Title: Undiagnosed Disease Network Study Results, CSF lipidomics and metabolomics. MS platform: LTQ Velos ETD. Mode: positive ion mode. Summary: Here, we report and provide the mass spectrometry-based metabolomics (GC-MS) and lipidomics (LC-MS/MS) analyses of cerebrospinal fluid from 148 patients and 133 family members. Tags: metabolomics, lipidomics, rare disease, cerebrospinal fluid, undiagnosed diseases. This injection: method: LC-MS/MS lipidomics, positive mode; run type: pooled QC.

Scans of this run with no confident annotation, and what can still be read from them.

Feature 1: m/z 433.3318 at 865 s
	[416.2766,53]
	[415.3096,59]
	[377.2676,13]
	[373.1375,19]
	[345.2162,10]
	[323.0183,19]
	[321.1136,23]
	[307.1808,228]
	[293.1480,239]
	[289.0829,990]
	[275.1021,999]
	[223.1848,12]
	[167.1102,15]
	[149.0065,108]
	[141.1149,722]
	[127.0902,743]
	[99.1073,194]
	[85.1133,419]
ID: Tentative composition C27H45O4+. This scan alone may not settle the call. Much of the strong signal is not assigned to this ion.

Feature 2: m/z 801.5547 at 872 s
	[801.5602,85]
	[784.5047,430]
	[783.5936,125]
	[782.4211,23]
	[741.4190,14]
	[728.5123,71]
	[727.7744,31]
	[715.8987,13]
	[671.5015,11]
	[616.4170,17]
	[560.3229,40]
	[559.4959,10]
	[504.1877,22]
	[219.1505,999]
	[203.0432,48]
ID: [M+NH4]+ of C48H69N3O6; best candidate, uncertain: Irganox 3114, CC(C)(C)c1cc(Cn2c(=O)n(Cc3cc(C(C)(C)C)c(O)c(C(C)(C)C)c3)c(=O)n(Cc3cc(C(C)(C)C)c(O)c(C(C)(C)C)c3)c2=O)cc(C(C)(C)C)c1O. This scan alone may not settle the call.
Chance of each structure for C48H69N3O6 [M+NH4]+: Irganox 3114, CC(C)(C)c1cc(Cn2c(=O)n(Cc3cc(C(C)(C)C)c(O)c(C(C)(C)C)c3)c(=O)n(Cc3cc(C(C)(C)C)c(O)c(C(C)(C)C)c3)c2=O)cc(C(C)(C)C)c1O: 0.52; none of these: 0.48
Fragment ions: 801.5602 C48H73N4O6+ (precursor); 219.1505 C13H19N2O+

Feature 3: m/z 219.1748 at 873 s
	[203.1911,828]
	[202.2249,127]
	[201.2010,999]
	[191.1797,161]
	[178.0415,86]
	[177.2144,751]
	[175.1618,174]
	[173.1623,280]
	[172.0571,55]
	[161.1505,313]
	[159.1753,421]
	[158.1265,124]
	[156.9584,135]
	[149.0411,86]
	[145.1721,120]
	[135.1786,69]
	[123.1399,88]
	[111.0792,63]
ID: Tentative composition C15H23O+. This scan alone may not settle the call.

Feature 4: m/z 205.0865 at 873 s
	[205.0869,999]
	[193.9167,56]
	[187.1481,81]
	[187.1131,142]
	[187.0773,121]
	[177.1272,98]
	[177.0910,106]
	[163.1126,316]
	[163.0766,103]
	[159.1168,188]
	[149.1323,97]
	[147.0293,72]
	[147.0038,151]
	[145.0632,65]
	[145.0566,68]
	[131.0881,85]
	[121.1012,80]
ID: Tentative composition C12H13O3+. This scan alone may not settle the call.

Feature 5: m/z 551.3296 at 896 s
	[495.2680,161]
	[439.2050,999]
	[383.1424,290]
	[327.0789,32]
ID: [M+H]+ of C34H47O4P; best candidate, uncertain: bis(2,4-ditert-butylphenyl) phenyl phosphate, CC(C)(C)c1ccc(OP(=O)(Oc2ccccc2)Oc2ccc(C(C)(C)C)cc2C(C)(C)C)c(C(C)(C)C)c1. Class: Organic phosphoric acids and derivatives.
Chance of each structure for C34H47O4P [M+H]+: bis(2,4-ditert-butylphenyl) phenyl phosphate, CC(C)(C)c1ccc(OP(=O)(Oc2ccccc2)Oc2ccc(C(C)(C)C)cc2C(C)(C)C)c(C(C)(C)C)c1: 0.55; none of these: 0.45
Fragment ions: 495.2680 C30H40O4P+ (loss of C4H8); 439.2050 C26H32O4P+; 383.1424 C22H24O4P+

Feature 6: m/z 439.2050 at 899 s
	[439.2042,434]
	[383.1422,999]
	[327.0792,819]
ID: Ion C26H32O4P+, likely [M+H]+ of C26H31O4P; structure open.
Chance of each structure for C26H31O4P [M+H]+: bis(4-tert-butylphenyl) phenyl phosphate, CC(C)(C)c1ccc(OP(=O)(Oc2ccccc2)Oc2ccc(C(C)(C)C)cc2)cc1: 0.30; bis(2-tert-butylphenyl) phenyl phosphate, CC(C)(C)c1ccccc1OP(=O)(Oc1ccccc1)Oc1ccccc1C(C)(C)C: 0.12; (2,4-ditert-butylphenyl) diphenyl phosphate, CC(C)(C)c1ccc(OP(=O)(Oc2ccccc2)Oc2ccccc2)c(C(C)(C)C)c1: 0.03; none of these: 0.55
Fragment ions: 439.2042 C26H32O4P+ (precursor); 383.1422 C22H24O4P+ (loss of C4H8); 327.0792 C18H16O4P+

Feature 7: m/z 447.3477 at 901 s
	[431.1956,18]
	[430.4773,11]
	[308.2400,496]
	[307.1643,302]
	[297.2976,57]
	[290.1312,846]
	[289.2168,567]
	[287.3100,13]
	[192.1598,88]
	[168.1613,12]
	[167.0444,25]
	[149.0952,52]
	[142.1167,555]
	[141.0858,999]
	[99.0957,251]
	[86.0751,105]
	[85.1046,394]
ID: Tentative composition C28H47O4+. This scan alone may not settle the call. Much of the strong signal is not assigned to this ion.

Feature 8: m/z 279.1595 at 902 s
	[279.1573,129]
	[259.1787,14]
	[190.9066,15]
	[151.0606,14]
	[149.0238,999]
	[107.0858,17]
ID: Ion C16H23O4+, likely [M+H]+ of C16H22O4; structure open. Class: Benzene and substituted derivatives.
Chance of each structure for C16H22O4 [M+H]+: Dibutyl phthalate, CCCCOC(=O)c1ccccc1C(=O)OCCCC: 0.27; Octyl hydrogen phthalate, CCCCCCCCOC(=O)c1ccccc1C(=O)O: 0.05; Diisobutyl phthalate, CC(C)COC(=O)c1ccccc1C(=O)OCC(C)C: 0.05; none of these: 0.63
Fragment ions: 279.1573 C16H23O4+ (precursor); 149.0238 C8H5O3+

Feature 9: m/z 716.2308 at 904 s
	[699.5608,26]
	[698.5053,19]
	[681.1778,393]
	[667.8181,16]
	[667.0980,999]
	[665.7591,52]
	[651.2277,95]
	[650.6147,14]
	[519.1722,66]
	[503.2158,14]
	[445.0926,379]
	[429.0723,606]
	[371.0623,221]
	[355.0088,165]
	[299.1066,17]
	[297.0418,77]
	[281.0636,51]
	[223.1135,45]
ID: Likely siloxane background ion. This scan alone may not settle the call.

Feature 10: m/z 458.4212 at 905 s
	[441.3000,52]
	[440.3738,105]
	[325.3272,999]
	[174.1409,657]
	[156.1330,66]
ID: Ion formula C27H56NO4+; adduct and structure open. This scan alone may not settle the call.

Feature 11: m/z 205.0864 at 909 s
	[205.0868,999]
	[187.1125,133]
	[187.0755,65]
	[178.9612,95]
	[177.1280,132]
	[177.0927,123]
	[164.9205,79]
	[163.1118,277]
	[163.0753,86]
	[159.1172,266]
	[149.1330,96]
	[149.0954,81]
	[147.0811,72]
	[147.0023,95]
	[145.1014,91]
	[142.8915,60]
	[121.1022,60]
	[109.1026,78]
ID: Tentative composition C12H13O3+. This scan alone may not settle the call.

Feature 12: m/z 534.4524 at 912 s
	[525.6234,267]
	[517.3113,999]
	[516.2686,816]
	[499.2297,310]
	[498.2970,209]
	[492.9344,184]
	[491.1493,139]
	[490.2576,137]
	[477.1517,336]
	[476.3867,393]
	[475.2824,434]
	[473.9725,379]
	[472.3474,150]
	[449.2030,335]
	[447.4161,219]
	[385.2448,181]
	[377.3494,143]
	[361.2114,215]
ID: Tentative composition C33H60NO4+. This scan alone may not settle the call. Much of the strong signal is not assigned to this ion.

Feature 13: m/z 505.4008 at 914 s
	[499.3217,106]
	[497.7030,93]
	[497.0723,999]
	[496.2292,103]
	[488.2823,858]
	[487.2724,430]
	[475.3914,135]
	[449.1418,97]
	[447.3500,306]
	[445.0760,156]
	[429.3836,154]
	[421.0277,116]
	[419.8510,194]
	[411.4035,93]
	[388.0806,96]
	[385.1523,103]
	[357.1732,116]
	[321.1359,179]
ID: Tentative composition C30H53N2O4+. This scan alone may not settle the call. Much of the strong signal is not assigned to this ion.

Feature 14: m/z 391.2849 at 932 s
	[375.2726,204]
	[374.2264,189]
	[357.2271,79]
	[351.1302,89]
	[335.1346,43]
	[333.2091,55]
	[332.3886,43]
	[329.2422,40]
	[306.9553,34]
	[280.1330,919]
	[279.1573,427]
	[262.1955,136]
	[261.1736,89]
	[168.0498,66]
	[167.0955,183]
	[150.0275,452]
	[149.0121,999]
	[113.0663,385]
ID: Tentative composition C24H39O4+. This scan alone may not settle the call. Much of the strong signal is not assigned to this ion.

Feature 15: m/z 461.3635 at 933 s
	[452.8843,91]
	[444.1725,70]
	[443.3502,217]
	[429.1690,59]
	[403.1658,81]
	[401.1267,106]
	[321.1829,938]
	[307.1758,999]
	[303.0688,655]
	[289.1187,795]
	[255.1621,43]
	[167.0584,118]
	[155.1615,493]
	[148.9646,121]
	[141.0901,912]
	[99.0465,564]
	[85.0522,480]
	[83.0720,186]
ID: Ion formula C29H49O4+; adduct and structure open. This scan alone may not settle the call. Much of the strong signal is not assigned to this ion.

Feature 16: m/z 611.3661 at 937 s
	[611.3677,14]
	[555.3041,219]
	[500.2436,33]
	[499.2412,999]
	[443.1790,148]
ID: Tentative composition C40H52O3P+. Class: Benzene and substituted derivatives.
Chance of each structure for C40H51O3P [M+H]+: CC(C)(C)c1ccc(OP(Oc2ccc(-c3ccccc3)cc2)Oc2ccc(C(C)(C)C)cc2C(C)(C)C)c(C(C)(C)C)c1 (in silico): 0.10; none of these: 0.90
Fragment ions: 611.3677 C40H52O3P+ (precursor); 555.3041 C36H44O3P+ (loss of C4H8); 499.2412 C32H36O3P+; 443.1790 C28H28O3P+

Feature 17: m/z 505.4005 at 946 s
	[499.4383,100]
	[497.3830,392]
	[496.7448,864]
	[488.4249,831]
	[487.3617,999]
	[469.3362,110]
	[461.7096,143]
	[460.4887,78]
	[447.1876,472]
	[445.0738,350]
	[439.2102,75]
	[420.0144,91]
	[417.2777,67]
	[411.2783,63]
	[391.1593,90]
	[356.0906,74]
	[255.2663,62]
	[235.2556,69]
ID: Tentative composition C30H53N2O4+. This scan alone may not settle the call. Much of the strong signal is not assigned to this ion.

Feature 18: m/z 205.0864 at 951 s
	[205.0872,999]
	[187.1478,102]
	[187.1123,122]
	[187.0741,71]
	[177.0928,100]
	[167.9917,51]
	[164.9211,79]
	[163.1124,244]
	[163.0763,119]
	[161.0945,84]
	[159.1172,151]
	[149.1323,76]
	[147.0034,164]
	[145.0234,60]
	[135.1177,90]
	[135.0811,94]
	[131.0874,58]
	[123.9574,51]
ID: Tentative composition C12H13O3+. This scan alone may not settle the call.

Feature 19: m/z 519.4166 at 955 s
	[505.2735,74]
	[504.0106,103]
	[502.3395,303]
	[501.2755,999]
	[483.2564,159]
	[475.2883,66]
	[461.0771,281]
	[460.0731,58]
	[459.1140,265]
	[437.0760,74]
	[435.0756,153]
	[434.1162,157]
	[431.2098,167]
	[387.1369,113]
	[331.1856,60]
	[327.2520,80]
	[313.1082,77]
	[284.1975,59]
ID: Tentative composition C31H55N2O4+. This scan alone may not settle the call.

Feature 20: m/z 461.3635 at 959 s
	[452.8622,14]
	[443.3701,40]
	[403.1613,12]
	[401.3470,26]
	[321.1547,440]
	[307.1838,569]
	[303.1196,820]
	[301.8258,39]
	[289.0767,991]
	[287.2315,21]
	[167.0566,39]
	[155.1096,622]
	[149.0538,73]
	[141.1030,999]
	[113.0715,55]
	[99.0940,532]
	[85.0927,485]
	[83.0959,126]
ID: Ion formula C29H49O4+; adduct and structure open. This scan alone may not settle the call. Much of the strong signal is not assigned to this ion.

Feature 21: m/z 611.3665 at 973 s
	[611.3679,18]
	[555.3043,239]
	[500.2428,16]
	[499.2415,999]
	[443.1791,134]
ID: Tentative composition C40H52O3P+. Class: Benzene and substituted derivatives.
Chance of each structure for C40H51O3P [M+H]+: CC(C)(C)c1ccc(OP(Oc2ccc(-c3ccccc3)cc2)Oc2ccc(C(C)(C)C)cc2C(C)(C)C)c(C(C)(C)C)c1 (in silico): 0.10; none of these: 0.90
Fragment ions: 611.3679 C40H52O3P+ (precursor); 555.3043 C36H44O3P+ (loss of C4H8); 499.2415 C32H36O3P+; 443.1791 C28H28O3P+

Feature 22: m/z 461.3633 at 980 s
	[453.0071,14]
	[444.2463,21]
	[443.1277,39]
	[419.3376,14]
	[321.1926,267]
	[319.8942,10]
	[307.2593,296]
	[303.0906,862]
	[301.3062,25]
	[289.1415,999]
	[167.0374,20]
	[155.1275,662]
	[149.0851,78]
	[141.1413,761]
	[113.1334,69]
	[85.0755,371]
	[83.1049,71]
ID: Ion formula C29H49O4+; adduct and structure open. This scan alone may not settle the call. Much of the strong signal is not assigned to this ion.

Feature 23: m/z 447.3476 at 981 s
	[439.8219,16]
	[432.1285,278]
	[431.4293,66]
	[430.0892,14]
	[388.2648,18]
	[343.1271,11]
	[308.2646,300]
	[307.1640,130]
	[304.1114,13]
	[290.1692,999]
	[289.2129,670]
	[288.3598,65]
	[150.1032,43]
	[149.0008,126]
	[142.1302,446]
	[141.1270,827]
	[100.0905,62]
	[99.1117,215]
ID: Tentative composition C28H47O4+. Much of the strong signal is not assigned to this ion.

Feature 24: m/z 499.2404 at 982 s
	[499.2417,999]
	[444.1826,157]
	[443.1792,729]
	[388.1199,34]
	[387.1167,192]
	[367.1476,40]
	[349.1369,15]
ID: Tentative composition C32H36O3P+.
Fragment ions: 499.2417 C32H36O3P+ (precursor); 443.1792 C28H28O3P+ (loss of C4H8); 387.1167 C24H20O3P+; 367.1476 C22H24O3P+

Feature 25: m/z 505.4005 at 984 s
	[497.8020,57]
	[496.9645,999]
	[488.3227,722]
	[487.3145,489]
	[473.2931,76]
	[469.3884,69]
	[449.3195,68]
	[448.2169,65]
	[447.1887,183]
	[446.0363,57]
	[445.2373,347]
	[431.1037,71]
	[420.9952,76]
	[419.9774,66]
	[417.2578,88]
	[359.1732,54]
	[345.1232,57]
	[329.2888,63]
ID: Tentative composition C30H53N2O4+. This scan alone may not settle the call. Much of the strong signal is not assigned to this ion.
